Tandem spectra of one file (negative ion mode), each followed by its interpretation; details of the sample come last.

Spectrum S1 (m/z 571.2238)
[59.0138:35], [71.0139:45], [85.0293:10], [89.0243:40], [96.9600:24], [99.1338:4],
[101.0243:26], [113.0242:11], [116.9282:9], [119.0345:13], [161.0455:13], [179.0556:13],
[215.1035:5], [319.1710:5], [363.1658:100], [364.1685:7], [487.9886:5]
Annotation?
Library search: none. Formula: undetermined. Small ions: 161.0455 C6H9O5-, 119.0345 C4H7O4-, 113.0242 C5H5O3-, 101.0243 C4H5O3-, 89.0243 C3H5O3-, 85.0293 C4H5O2-, 71.0139 C3H3O2-, 59.0138 C2H3O2-.

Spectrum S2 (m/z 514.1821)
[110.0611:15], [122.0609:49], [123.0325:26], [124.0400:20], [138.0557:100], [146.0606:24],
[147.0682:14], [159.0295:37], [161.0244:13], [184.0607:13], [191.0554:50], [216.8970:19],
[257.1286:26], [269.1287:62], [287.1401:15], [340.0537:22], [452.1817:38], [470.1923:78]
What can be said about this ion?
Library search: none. Candidate ion formulas, none certain: C25H28N3O9- 0.52. The first would be C25H29N3O9 as [M-H]-. If C25H28N3O9-: peaks explained: 470.1923 C24H28N3O7-, 452.1817 C24H26N3O6-, 287.1401 C16H19N2O3-, 269.1287 C16H17N2O2-, 257.1286 C15H17N2O2-, 191.0554 C7H11O6-, 184.0607 C8H10NO4-, 161.0244 C9H5O3-, 159.0295 C6H7O5-, 146.0606 C9H8NO-, 138.0557 C7H8NO2-, 124.0400 C6H6NO2-, 122.0609 C7H8NO-, 110.0611 C6H8NO-. Neutral losses: CO2 to 470.1923.

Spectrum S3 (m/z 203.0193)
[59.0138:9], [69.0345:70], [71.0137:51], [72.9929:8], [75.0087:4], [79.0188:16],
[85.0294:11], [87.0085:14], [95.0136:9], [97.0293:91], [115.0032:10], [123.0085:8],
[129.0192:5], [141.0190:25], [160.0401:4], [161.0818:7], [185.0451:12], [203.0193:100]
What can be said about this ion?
[M-H]- of C7H8O7; best candidate, uncertain: Daucic acid, O=C(O)C1=CC(O)C(O)C(C(=O)O)O1.
Peak assignments: 59.0138: C2H3O2-; 69.0345: C4H5O-; 71.0137: C3H3O2-; 72.9929: C2HO3-; 75.0087: C2H3O3-; 79.0188: C5H3O-; 85.0294: C4H5O2-; 87.0085: C3H3O3-; 95.0136: C5H3O2-; 97.0293: C5H5O2-; 115.0032: C4H3O4-; 129.0192: C5H5O4-; 141.0190: C6H5O4-; 203.0193: precursor
Possible structures for C7H8O7 [M-H]- (probability): 62% Daucic acid, O=C(O)C1=CC(O)C(O)C(C(=O)O)O1; 4% O=C(O)CC(O)C1OC(=O)C(O)=C1O; 34% none of these

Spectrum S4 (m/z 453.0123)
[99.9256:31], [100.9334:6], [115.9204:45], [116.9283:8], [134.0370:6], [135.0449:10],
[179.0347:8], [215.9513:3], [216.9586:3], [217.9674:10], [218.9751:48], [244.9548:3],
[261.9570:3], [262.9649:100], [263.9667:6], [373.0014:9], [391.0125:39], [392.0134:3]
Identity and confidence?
Likely inorganic or metal-containing ion.

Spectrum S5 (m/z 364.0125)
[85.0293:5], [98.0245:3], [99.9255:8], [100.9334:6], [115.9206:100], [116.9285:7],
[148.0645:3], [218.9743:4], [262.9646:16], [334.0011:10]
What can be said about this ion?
Likely inorganic or metal-containing ion.

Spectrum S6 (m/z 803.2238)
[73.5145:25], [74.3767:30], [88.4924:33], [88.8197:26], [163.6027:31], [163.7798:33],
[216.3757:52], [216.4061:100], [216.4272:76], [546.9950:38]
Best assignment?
Composition C34H43O22-; not identified further. Another ion of the same compound would help confirm this. Much of the strong signal is not assigned to this ion.

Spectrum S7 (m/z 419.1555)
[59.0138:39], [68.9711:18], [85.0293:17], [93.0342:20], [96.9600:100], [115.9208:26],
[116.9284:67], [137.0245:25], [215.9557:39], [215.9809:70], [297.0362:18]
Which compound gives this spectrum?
Tentative composition C18H27O11-. Another ion of the same compound would help confirm this. Much of the strong signal is not assigned to this ion.

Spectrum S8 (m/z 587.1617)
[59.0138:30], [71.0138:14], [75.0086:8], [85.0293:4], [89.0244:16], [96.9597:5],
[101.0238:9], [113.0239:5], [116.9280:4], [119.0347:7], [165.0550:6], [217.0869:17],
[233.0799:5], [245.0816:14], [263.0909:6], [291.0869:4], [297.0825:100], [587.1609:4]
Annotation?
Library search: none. Formula: undetermined. Small ions: 119.0347 C4H7O4-, 101.0238 C4H5O3-, 89.0244 C3H5O3-, 75.0086 C2H3O3-, 71.0138 C3H3O2-, 59.0138 C2H3O2-.

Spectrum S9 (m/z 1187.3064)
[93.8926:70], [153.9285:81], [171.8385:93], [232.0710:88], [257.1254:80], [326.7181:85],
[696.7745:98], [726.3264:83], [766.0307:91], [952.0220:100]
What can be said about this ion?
Composition C54H59O30-; not identified further. Another ion of the same compound would help confirm this. Much of the strong signal is not assigned to this ion.

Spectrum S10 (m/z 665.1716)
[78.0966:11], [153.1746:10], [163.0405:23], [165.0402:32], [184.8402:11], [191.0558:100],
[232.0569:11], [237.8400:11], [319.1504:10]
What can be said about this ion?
Ion C30H33O17-, likely [M+CH3COO]- of C28H30O15; structure open. Another ion of the same compound would help confirm this.
Peak assignments: 163.0405: C9H7O3-; 165.0402: C5H9O6-; 191.0558: C7H11O6-

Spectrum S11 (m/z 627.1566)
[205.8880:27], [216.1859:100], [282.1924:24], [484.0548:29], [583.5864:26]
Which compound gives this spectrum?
Tentative composition C27H31O17-. Another ion of the same compound would help confirm this. Much of the strong signal is not assigned to this ion.

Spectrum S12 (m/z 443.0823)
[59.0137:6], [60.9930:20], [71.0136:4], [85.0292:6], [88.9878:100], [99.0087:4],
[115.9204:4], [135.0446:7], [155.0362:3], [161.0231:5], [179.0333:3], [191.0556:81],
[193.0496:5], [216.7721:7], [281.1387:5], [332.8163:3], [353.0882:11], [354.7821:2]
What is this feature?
Tentative composition C18H19O13-.
Peak assignments: 59.0137: C2H3O2-; 60.9930: CHO3-; 85.0292: C4H5O2-; 88.9878: C2HO4-; 99.0087: C4H3O3-; 135.0446: C8H7O2-; 191.0556: C7H11O6-; 193.0496: C10H9O4-; 353.0882: C16H17O9-

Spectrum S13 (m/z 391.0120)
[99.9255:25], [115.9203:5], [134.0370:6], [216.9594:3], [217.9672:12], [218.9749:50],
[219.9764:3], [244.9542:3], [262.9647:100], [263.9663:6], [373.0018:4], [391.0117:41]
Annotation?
Likely inorganic or metal-containing ion.

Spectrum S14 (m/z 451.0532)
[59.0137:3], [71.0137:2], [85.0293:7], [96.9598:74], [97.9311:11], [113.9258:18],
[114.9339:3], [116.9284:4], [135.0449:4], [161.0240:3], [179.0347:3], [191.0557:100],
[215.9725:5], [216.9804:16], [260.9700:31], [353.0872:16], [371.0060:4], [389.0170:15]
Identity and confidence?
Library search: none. Candidate ion formulas, none certain: C16H19O13S- 0.35. Small ions: 85.0293 C4H5O2-.

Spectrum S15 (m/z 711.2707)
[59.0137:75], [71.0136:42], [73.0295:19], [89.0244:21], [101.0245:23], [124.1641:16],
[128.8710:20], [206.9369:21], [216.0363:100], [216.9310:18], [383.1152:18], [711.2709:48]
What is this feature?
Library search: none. Formula: undetermined. Small ions: 101.0245 C4H5O3-, 89.0244 C3H5O3-, 73.0295 C3H5O2-, 71.0136 C3H3O2-, 59.0137 C2H3O2-.

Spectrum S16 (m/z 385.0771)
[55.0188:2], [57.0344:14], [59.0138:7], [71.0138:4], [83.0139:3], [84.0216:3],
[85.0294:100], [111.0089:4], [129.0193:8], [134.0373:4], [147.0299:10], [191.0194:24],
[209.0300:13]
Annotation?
[M-H]- of C16H18O11, probably O-Feruloylgalactaric acid, COc1cc(C=CC(=O)OC(C(=O)O)C(O)C(O)C(O)C(=O)O)ccc1O. Class: Organooxygen compounds.
Peak assignments: 57.0344: C3H5O-; 59.0138: C2H3O2- acetate or sugar cross-ring ion; 85.0294: C4H5O2-; 129.0193: C5H5O4-; 147.0299: C5H7O5-; 191.0194: C6H7O7- (piece *C(C(=O)O)C(O)C(O)C(O)C(=O)O); 209.0300: C6H9O8- (piece *OC(C(=O)O)C(O)C(O)C(O)C(=O)O)
Possible structures for C16H18O11 [M-H]- (probability): 82% O-Feruloylgalactaric acid, COc1cc(C=CC(=O)OC(C(=O)O)C(O)C(O)C(O)C(=O)O)ccc1O; 18% none of these

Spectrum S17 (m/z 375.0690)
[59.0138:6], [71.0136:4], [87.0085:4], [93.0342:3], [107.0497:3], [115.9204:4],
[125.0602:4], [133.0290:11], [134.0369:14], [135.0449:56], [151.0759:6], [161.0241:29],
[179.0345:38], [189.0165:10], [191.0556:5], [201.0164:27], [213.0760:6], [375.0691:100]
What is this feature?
[M+Na-2H]- of C16H18O9, probably Chlorogenic Acid, O=C(C=Cc1ccc(O)c(O)c1)OC1CC(O)(C(=O)O)CC(O)C1O. Another ion of the same compound would help confirm this.
Peak assignments: 59.0138: C2H3O2- acetate or sugar cross-ring ion; 71.0136: C3H3O2-; 87.0085: C3H3O3-; 93.0342: C6H5O-; 107.0497: C7H7O-; 125.0602: C7H9O2-; 133.0290: C8H5O2- (piece *C=Cc1ccc(O)c(O)c1); 134.0369: C8H6O2-•; 135.0449: C8H7O2- (piece *C=Cc1ccc(O)c(O)c1); 151.0759: C9H11O2-; 161.0241: C9H5O3- (piece *C(=O)C=Cc1ccc(O)c(O)c1); 179.0345: C9H7O4- caffeate; 189.0165: C8H6NaO4-; 191.0556: C7H11O6- quinate; 201.0164: C9H6NaO4-; 213.0760: C10H13O5-; 375.0691: precursor

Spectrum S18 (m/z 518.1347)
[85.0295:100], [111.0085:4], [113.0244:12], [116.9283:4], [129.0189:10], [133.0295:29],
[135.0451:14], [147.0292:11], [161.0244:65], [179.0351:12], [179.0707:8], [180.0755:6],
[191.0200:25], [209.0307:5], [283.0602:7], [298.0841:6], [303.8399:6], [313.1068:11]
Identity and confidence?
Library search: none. Formula: undetermined. Small ions: 129.0189 C5H5O4-, 113.0244 C5H5O3-, 85.0295 C4H5O2-.

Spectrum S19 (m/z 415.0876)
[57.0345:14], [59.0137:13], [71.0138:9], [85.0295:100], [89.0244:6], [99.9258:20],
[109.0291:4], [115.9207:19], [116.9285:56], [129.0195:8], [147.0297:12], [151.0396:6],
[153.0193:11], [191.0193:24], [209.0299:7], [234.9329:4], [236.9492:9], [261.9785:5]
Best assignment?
Tentative composition C17H19O12-.
Peak assignments: 57.0345: C3H5O-; 59.0137: C2H3O2-; 71.0138: C3H3O2-; 85.0295: C4H5O2-; 89.0244: C3H5O3-; 129.0195: C5H5O4-; 147.0297: C5H7O5-; 151.0396: C8H7O3-; 153.0193: C7H5O4-; 191.0193: C6H7O7-; 209.0299: C6H9O8-
Possible structures for C17H20O12 [M-H]- (probability): 20% COc1c(O)c(CCC(=O)OC2OC(C(=O)O)C(O)C(O)C2O)cc2c1OCO2; 16% 2-O-sinapoyl-glucaric acid, COc1cc(C=CC(=O)OC(C(=O)O)C(O)C(O)C(O)C(=O)O)cc(OC)c1O; 64% none of these

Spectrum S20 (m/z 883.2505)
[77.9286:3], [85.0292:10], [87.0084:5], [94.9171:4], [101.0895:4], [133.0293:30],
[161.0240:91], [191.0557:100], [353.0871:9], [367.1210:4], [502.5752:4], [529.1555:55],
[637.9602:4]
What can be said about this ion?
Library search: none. Formula: undetermined. Small ions: 87.0084 C3H3O3-, 85.0292 C4H5O2-.

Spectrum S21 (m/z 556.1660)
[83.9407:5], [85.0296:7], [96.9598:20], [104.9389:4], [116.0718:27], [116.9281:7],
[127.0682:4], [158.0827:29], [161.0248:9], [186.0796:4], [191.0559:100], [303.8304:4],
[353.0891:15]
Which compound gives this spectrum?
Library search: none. Formula: undetermined. Small ions: 116.0718 C5H10NO2-, 85.0296 C4H5O2-.

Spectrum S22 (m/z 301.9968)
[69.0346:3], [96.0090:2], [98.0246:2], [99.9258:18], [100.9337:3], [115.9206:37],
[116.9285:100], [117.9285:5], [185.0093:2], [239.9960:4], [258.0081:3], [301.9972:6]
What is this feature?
Likely inorganic or metal-containing ion.

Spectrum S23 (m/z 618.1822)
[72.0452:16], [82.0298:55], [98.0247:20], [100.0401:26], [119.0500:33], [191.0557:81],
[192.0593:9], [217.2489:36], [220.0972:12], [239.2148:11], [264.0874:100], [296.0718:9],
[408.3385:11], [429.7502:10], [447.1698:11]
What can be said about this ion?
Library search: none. Formula: undetermined. Small ions: 100.0401 C4H6NO2-, 98.0247 C4H4NO2-, 82.0298 C4H4NO-, 72.0452 C3H6NO-.

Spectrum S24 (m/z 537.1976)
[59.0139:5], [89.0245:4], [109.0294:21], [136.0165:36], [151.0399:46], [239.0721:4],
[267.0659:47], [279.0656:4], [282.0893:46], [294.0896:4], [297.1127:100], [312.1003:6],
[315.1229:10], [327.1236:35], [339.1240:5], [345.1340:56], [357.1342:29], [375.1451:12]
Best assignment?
Tentatively COc1cc(C2OCC(C(O)c3ccc(OC4OC(CO)C(O)C(O)C4O)c(OC)c3)C2CO)ccc1O or a related isomer (C26H34O12, [M-H]-). Class: Lignan glycosides.
Peak assignments: 59.0139: C2H3O2-; 89.0245: C3H5O3-; 109.0294: C6H5O2-; 136.0165: C7H4O3-•; 151.0399: C8H7O3-; 267.0659: C16H11O4-; 282.0893: C17H14O4-•; 297.1127: C18H17O4-; 315.1229: C18H19O5-; 327.1236: C19H19O5-; 339.1240: C20H19O5-; 345.1340: C19H21O6-; 357.1342: C20H21O6-; 375.1451: C20H23O7-
Possible structures for C26H34O12 [M-H]- (probability): 30% COc1cc(C(O)C2COC(c3ccc(OC4OC(CO)C(O)C(O)C4O)c(OC)c3)C2CO)ccc1O; 15% COc1cc(C2OCC(C(O)c3ccc(OC4OC(CO)C(O)C(O)C4O)c(OC)c3)C2CO)ccc1O; 3% olivil 4-O-glucopyranoside, COc1cc(CC2(O)COC(c3ccc(OC4OC(CO)C(O)C(O)C4O)c(OC)c3)C2CO)ccc1O; 52% none of these

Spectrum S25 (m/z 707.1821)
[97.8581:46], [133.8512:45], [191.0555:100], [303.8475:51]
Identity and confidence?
Composition C32H35O18-; not identified further. Another ion of the same compound would help confirm this. Much of the strong signal is not assigned to this ion.
